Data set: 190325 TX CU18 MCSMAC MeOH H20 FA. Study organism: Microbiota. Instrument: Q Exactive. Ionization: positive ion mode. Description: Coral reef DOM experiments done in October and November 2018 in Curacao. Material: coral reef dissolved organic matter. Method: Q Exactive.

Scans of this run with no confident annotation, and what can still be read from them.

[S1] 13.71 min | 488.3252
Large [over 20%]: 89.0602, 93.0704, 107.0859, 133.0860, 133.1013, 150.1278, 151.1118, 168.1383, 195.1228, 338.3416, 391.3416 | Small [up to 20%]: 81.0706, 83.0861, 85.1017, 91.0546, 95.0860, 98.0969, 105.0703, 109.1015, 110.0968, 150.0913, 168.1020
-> Fragments with one fitting formula: 168.1383 C10H18NO+, 151.1118 C10H15O+, 150.1278 C10H16N+, 150.0913 C9H12NO+, 133.1013 C10H13+, 133.0860 C6H13O3+, 110.0968 C7H12N+, 109.1015 C8H13+, 107.0859 C8H11+, 105.0703 C8H9+, 98.0969 C6H12N+, 95.0860 C7H11+, 93.0704 C7H9+, 91.0546 C7H7+, 89.0602 C4H9O2+, 85.1017 C6H13+, 83.0861 C6H11+, 81.0706 C6H9+.

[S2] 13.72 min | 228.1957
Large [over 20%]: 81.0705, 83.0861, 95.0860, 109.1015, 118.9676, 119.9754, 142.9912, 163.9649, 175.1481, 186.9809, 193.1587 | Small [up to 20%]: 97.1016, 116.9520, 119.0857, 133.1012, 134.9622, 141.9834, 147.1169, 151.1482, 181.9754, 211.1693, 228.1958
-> Composition C13H26NO2+; not identified further. Estimated probability 0.99.
Fragment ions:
228.1958: C13H26NO2+ precursor
211.1693: C13H23O2+
193.1587: C13H21O+
175.1481: C13H19+
151.1482: C11H19+
147.1169: C11H15+
133.1012: C10H13+
119.0857: C9H11+
109.1015: C8H13+
97.1016: C7H13+
95.0860: C7H11+
83.0861: C6H11+
81.0705: C6H9+

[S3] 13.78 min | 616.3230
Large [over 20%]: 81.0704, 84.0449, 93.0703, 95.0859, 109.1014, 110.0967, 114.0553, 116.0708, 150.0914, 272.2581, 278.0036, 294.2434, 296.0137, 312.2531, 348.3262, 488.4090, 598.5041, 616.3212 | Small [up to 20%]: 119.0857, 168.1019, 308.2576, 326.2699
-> Fragments with one fitting formula: 150.0914 C9H12NO+, 119.0857 C9H11+, 116.0708 C5H10NO2+, 114.0553 C5H8NO2+, 110.0967 C7H12N+, 109.1014 C8H13+, 95.0859 C7H11+, 93.0703 C7H9+, 84.0449 C4H6NO+, 81.0704 C6H9+.

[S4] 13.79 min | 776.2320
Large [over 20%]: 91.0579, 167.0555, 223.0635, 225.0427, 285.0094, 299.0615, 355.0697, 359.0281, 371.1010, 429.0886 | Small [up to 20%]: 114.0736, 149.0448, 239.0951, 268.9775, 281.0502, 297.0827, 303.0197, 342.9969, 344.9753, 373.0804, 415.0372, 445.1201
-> Reads as siloxane background ion. Estimated probability 0.95.

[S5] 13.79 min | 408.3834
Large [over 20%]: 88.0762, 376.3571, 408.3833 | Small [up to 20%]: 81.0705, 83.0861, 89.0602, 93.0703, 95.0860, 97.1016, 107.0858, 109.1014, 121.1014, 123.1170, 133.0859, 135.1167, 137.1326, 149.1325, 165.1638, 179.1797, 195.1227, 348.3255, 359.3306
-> Tentative composition C26H50NO2+. Estimated probability 0.80.
Fragment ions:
408.3833: C26H50NO2+ precursor
376.3571: C25H46NO+
359.3306: C25H43O+
123.1170: C9H15+
109.1014: C8H13+
95.0860: C7H11+
88.0762: C4H10NO+
81.0705: C6H9+

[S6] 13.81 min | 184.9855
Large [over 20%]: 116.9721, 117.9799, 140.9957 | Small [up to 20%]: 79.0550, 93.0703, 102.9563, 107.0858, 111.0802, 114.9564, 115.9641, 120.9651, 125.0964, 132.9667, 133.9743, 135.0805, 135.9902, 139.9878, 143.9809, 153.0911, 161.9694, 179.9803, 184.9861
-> Reads as inorganic or metal-containing ion. Estimated probability 0.80.

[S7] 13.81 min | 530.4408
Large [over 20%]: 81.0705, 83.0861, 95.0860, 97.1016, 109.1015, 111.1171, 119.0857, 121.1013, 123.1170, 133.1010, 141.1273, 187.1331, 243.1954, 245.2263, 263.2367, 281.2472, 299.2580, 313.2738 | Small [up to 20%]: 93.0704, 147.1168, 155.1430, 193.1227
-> Likely formula C30H56O6 ([M+NH4]+, ion C30H60NO6+). Estimated probability 0.88.
Fragment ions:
313.2738: C19H37O3+
299.2580: C18H35O3+
281.2472: C18H33O2+
263.2367: C18H31O+
245.2263: C18H29+
243.1954: C14H27O3+
193.1227: C12H17O2+
187.1331: C10H19O3+
155.1430: C10H19O+
147.1168: C11H15+
141.1273: C9H17O+
133.1010: C10H13+
123.1170: C9H15+
121.1013: C9H13+
119.0857: C9H11+
111.1171: C8H15+
109.1015: C8H13+
97.1016: C7H13+
95.0860: C7H11+
93.0704: C7H9+
83.0861: C6H11+
81.0705: C6H9+

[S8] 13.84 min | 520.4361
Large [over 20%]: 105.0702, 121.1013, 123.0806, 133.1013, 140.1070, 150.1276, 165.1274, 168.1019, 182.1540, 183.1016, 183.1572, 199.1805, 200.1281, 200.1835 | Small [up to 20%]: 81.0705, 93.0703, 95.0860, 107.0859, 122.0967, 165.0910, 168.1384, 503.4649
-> Tentative composition C32H58NO4+. Estimated probability 0.54.
Possible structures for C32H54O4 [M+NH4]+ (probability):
C=C1C(=CC=C2CCCC3(C)C2CCC3C(CCCC(C)(C)O)CCCC(C)(C)O)CC(O)CC1O 20%
not listed 80%
Fragment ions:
200.1281: C10H18NO3+
183.1016: C10H15O3+
182.1540: C11H20NO+
168.1384: C10H18NO+
168.1019: C9H14NO2+
165.1274: C11H17O+
165.0910: C10H13O2+
150.1276: C10H16N+
140.1070: C8H14NO+
133.1013: C10H13+
123.0806: C8H11O+
122.0967: C8H12N+
121.1013: C9H13+
107.0859: C8H11+
105.0702: C8H9+
95.0860: C7H11+
93.0703: C7H9+
81.0705: C6H9+

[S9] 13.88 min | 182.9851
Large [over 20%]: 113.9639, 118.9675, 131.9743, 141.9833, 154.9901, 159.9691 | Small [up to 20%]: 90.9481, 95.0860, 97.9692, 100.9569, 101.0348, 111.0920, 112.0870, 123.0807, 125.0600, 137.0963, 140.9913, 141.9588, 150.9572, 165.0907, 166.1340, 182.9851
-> Mass differences fit CO to 154.9901.

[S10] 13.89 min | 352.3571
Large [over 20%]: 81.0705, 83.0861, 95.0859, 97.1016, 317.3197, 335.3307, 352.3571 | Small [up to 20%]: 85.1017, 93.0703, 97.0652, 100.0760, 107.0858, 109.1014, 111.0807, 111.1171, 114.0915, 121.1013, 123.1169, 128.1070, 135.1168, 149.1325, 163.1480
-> Tentatively the lipid FA 23:1 amide (C23H45NO, [M+H]+). Estimated probability 0.51.
Fragment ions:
352.3571: C23H46NO+ precursor
335.3307: C23H43O+
163.1480: C12H19+
149.1325: C11H17+
135.1168: C10H15+
128.1070: C7H14NO+
123.1169: C9H15+
121.1013: C9H13+
114.0915: C6H12NO+
111.1171: C8H15+
111.0807: C7H11O+
109.1014: C8H13+
107.0858: C8H11+
100.0760: C5H10NO+
97.1016: C7H13+
97.0652: C6H9O+
95.0859: C7H11+
93.0703: C7H9+
85.1017: C6H13+
83.0861: C6H11+
81.0705: C6H9+

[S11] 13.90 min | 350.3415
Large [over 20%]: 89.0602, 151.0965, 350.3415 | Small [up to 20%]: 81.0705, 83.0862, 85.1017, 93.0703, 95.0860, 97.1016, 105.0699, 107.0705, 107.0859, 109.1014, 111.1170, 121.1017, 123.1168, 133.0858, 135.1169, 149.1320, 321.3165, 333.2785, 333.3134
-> Composition C23H44NO+; not identified further.

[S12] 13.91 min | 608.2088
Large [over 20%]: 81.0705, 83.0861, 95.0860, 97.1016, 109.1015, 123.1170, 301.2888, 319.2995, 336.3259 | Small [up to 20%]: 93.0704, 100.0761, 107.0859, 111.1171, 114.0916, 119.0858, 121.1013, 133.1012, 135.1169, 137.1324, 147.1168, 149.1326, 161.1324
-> Fragments with one fitting formula: 161.1324 C12H17+, 149.1326 C11H17+, 147.1168 C11H15+, 137.1324 C10H17+, 135.1169 C10H15+, 133.1012 C10H13+, 123.1170 C9H15+, 121.1013 C9H13+, 119.0858 C9H11+, 114.0916 C6H12NO+, 111.1171 C8H15+, 109.1015 C8H13+, 107.0859 C8H11+, 100.0761 C5H10NO+, 97.1016 C7H13+, 95.0860 C7H11+, 93.0704 C7H9+, 83.0861 C6H11+, 81.0705 C6H9+.

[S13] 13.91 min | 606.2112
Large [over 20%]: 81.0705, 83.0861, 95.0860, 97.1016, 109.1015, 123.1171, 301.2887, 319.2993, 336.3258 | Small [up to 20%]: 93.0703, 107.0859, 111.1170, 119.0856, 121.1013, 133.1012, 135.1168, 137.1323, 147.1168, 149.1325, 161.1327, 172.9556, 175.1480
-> Fragments with one fitting formula: 161.1327 C12H17+, 149.1325 C11H17+, 147.1168 C11H15+, 137.1323 C10H17+, 135.1168 C10H15+, 133.1012 C10H13+, 123.1171 C9H15+, 121.1013 C9H13+, 119.0856 C9H11+, 111.1170 C8H15+, 109.1015 C8H13+, 107.0859 C8H11+, 97.1016 C7H13+, 95.0860 C7H11+, 93.0703 C7H9+, 83.0861 C6H11+, 81.0705 C6H9+.

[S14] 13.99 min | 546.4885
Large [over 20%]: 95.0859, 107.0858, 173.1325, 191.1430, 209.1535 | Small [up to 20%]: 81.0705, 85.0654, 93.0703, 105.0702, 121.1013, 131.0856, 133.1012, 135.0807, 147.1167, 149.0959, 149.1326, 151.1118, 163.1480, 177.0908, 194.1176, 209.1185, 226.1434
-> Formula candidates: C35H64NO3+ 0.82. If right, neutral C35H63NO3, [M+H]+. Assuming C35H64NO3+: assigned ions: 226.1434 C12H20NO3+, 209.1535 C13H21O2+, 209.1185 C12H17O3+, 194.1176 C11H16NO2+, 191.1430 C13H19O+, 177.0908 C11H13O2+, 173.1325 C13H17+, 163.1480 C12H19+, 151.1118 C10H15O+, 149.1326 C11H17+, 149.0959 C10H13O+, 147.1167 C11H15+, 135.0807 C9H11O+, 133.1012 C10H13+, 131.0856 C10H11+, 121.1013 C9H13+, 107.0858 C8H11+, 105.0702 C8H9+, 95.0859 C7H11+, 93.0703 C7H9+, 85.0654 C5H9O+, 81.0705 C6H9+.

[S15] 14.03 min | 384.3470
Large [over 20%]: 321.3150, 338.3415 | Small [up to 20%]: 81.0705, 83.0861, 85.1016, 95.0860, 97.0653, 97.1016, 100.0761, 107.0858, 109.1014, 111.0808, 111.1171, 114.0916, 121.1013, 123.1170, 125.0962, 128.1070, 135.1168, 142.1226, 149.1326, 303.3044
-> Composition C23H46NO3+; not identified further. Estimated probability 1.00.
Fragment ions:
321.3150: C22H41O+
303.3044: C22H39+
149.1326: C11H17+
142.1226: C8H16NO+
135.1168: C10H15+
128.1070: C7H14NO+
125.0962: C8H13O+
123.1170: C9H15+
121.1013: C9H13+
114.0916: C6H12NO+
111.1171: C8H15+
111.0808: C7H11O+
109.1014: C8H13+
107.0858: C8H11+
100.0761: C5H10NO+
97.1016: C7H13+
97.0653: C6H9O+
95.0860: C7H11+
85.1016: C6H13+
83.0861: C6H11+
81.0705: C6H9+
